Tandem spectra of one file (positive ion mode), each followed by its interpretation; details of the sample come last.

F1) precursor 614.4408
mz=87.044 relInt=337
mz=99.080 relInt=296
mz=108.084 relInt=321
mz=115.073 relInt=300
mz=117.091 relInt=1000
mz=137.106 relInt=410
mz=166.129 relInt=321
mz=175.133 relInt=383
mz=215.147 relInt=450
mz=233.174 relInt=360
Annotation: Low-mass fragments fit 137.106 C8H13N2+, 99.080 C6H11O+, 87.044 C4H7O2+. Observed at 573 s.

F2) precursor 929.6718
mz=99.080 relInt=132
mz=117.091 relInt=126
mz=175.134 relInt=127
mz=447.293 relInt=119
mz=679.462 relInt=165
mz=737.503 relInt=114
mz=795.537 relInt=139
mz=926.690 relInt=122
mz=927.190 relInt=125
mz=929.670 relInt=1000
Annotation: Low-mass fragments fit 117.091 C6H13O2+, 99.080 C6H11O+. Observed at 573 s.

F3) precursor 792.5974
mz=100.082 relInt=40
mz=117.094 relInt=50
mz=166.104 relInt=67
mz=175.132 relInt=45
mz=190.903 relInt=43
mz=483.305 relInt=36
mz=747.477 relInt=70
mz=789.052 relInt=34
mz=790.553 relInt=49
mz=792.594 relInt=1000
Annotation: Composition C44H83NNaO9+; not identified further. This ion alone may not settle the call. Observed at 574 s.

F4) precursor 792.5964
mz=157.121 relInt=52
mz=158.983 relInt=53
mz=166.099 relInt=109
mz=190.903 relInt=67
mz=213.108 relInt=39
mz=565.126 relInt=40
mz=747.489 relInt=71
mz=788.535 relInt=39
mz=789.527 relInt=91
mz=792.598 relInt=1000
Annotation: Tentative composition C44H83NNaO9+. This ion alone may not settle the call. Observed at 574 s.

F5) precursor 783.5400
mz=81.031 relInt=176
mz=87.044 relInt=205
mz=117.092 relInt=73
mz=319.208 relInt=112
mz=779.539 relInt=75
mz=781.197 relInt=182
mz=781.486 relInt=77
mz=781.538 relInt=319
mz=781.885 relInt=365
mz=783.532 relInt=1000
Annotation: Low-mass fragments fit 117.092 C6H13O2+, 87.044 C4H7O2+. Observed at 576 s.

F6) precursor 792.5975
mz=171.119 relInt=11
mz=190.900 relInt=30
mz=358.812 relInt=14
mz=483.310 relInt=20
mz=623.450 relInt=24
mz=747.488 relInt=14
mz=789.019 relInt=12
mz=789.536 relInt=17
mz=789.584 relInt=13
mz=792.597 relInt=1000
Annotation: Composition C44H83NNaO9+; not identified further. This ion alone may not settle the call. Observed at 578 s.

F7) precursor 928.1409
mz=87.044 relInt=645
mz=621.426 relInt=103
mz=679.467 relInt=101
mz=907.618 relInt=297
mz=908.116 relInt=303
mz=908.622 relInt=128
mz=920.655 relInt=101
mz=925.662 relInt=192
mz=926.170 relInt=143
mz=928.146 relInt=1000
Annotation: Low-mass fragments fit 87.044 C4H7O2+. Observed at 580 s.

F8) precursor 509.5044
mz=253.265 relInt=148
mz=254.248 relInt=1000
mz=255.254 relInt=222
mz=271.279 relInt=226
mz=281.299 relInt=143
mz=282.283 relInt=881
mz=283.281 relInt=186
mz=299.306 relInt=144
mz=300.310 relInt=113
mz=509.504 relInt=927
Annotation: Composition C32H65N2O2+; not identified further. A better scan would help confirm this. Observed at 580 s.

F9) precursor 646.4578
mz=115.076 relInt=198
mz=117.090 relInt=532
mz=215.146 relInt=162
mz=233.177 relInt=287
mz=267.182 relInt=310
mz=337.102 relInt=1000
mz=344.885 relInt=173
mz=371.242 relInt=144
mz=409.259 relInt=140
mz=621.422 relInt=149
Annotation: Low-mass fragments fit 115.076 C6H11O2+. Observed at 581 s.

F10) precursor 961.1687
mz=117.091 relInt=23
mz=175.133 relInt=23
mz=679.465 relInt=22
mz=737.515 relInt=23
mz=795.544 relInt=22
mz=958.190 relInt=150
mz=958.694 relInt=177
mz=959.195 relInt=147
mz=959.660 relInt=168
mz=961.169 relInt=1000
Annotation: Low-mass fragments fit 117.091 C6H13O2+. Observed at 582 s.

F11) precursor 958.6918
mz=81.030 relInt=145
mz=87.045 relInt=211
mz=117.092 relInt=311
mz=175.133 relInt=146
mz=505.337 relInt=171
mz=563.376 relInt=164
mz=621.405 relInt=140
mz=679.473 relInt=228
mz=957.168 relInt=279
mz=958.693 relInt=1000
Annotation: Low-mass fragments fit 117.092 C6H13O2+, 87.045 C4H7O2+. Observed at 582 s.

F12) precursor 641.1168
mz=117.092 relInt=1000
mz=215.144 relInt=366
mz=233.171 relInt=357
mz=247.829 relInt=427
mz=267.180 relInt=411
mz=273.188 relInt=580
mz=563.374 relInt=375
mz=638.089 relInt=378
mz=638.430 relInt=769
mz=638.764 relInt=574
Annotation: Tentative composition C30H25O16+. A better scan would help confirm this. Much of the strong signal is not assigned to this ion. Observed at 582 s.

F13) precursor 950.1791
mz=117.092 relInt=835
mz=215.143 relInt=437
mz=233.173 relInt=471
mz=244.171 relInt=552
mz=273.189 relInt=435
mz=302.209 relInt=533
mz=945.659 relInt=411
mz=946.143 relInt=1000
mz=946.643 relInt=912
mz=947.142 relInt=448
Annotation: No annotation. Observed at 583 s.

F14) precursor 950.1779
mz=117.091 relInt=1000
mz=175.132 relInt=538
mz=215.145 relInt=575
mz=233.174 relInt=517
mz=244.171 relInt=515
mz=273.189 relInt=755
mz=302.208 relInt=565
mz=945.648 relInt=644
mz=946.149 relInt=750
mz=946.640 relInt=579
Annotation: Low-mass fragments fit 117.091 C6H13O2+. Observed at 585 s.

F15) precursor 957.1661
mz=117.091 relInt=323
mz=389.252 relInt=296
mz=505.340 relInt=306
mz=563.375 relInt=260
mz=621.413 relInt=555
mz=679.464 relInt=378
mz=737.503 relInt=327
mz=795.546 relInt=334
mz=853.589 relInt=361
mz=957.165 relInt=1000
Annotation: No confident match or formula. Observed at 588 s.

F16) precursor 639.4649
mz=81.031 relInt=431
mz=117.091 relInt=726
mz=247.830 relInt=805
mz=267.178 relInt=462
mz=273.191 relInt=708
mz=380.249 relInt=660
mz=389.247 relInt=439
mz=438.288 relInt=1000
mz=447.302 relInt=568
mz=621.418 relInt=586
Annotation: Low-mass fragments fit 117.091 C6H13O2+. Observed at 588 s.

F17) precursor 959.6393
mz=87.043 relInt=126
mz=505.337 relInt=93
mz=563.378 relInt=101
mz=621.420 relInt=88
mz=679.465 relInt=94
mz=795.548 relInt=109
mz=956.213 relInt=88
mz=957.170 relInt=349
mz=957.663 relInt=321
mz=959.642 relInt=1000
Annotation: Low-mass fragments fit 87.043 C4H7O2+. Observed at 588 s.

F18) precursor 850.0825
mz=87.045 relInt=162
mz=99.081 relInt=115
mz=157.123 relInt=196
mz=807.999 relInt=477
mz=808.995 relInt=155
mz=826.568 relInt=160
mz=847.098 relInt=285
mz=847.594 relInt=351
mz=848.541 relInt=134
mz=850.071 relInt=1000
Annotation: Low-mass fragments fit 99.081 C6H11O+. Observed at 589 s.

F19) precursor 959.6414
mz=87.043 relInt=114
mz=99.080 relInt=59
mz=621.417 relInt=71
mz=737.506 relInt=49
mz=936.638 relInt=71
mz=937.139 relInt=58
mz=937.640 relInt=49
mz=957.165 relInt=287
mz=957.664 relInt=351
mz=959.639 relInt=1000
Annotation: Low-mass fragments fit 87.043 C4H7O2+. Observed at 590 s.

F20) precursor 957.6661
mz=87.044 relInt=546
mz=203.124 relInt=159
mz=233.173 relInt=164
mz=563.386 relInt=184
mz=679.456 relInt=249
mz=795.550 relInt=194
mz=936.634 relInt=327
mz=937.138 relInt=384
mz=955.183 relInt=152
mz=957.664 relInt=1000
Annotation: Low-mass fragments fit 87.044 C4H7O2+. Observed at 591 s.

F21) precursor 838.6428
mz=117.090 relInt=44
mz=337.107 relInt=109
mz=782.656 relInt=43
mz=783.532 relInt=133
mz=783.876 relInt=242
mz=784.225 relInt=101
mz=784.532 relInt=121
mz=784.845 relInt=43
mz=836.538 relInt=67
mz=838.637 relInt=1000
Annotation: Tentative composition C46H89NNaO10+. This ion alone may not settle the call. Observed at 591 s.

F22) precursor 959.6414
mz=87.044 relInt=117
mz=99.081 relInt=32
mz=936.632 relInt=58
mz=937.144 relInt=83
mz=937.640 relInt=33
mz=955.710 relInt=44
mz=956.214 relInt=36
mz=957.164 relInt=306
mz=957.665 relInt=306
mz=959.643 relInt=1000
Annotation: Low-mass fragments fit 99.081 C6H11O+, 87.044 C4H7O2+. Observed at 592 s.

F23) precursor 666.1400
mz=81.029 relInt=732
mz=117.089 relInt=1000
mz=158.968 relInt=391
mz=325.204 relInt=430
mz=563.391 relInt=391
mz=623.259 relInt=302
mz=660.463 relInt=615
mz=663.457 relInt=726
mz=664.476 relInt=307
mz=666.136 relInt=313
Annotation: Reads as inorganic or metal-containing ion. A better scan would help confirm this. Observed at 592 s.

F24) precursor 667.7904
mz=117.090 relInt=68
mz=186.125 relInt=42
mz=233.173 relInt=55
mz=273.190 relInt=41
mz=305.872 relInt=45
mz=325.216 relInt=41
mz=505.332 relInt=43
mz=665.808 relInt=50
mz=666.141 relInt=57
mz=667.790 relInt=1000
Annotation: Reads as inorganic or metal-containing ion. A better scan would help confirm this. Observed at 595 s.

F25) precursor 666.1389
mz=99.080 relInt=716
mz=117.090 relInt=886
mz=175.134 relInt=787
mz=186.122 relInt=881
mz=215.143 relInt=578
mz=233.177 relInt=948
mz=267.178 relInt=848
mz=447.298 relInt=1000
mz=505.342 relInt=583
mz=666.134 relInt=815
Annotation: Reads as inorganic or metal-containing ion. A better scan would help confirm this. Observed at 595 s.

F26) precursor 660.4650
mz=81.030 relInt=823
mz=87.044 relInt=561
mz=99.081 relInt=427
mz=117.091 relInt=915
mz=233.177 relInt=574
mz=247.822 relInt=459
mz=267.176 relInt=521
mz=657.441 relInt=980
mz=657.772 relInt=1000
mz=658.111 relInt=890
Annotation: Low-mass fragments fit 117.091 C6H13O2+, 99.081 C6H11O+, 87.044 C4H7O2+. Observed at 596 s.

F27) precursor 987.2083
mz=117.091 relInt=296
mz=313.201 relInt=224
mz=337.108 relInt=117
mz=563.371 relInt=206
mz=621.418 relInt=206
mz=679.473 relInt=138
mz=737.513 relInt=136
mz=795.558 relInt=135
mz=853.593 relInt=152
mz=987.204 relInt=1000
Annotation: Low-mass fragments fit 117.091 C6H13O2+. Observed at 597 s.

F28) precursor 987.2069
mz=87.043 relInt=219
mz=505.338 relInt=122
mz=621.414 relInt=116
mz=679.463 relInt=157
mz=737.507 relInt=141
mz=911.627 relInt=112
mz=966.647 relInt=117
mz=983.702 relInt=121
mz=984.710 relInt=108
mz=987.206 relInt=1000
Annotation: Low-mass fragments fit 87.043 C4H7O2+. Observed at 600 s.

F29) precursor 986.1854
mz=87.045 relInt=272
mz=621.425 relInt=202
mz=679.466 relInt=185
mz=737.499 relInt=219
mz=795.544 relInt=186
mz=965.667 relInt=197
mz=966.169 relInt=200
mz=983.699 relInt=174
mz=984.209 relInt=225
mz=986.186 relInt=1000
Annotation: Unknown. Observed at 602 s.

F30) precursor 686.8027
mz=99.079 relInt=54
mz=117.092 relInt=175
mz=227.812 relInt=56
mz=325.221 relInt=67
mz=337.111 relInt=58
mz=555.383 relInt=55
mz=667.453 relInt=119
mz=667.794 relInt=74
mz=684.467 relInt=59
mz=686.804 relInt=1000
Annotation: Low-mass fragments fit 117.092 C6H13O2+. Observed at 607 s.

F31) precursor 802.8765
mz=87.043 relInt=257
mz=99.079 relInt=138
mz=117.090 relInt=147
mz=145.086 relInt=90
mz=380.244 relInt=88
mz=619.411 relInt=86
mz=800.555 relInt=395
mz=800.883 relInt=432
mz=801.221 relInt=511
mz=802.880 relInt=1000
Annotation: Low-mass fragments fit 145.086 C7H13O3+, 87.043 C4H7O2+. Observed at 608 s.

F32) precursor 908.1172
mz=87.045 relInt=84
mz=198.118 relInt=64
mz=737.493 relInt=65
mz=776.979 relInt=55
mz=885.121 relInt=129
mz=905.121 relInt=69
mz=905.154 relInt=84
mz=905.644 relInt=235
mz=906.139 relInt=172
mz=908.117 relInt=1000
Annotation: Low-mass fragments fit 87.045 C4H7O2+. Observed at 609 s.

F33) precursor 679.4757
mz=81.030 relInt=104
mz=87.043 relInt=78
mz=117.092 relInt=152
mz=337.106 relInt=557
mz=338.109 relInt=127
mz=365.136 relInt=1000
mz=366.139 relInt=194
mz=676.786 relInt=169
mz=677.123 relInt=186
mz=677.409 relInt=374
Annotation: Low-mass fragments fit 87.043 C4H7O2+. Observed at 611 s.

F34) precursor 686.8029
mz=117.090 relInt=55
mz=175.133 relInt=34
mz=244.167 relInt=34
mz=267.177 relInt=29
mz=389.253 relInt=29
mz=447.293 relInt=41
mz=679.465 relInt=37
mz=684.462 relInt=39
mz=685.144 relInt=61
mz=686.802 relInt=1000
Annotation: Unknown. Observed at 614 s.

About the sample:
Species: Homo sapiens
MS platform: maXis
Preparation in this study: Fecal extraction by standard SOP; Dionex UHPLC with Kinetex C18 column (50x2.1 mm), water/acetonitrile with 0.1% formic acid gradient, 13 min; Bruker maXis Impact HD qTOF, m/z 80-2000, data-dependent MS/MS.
Material: feces
Project: Danone fermentation study
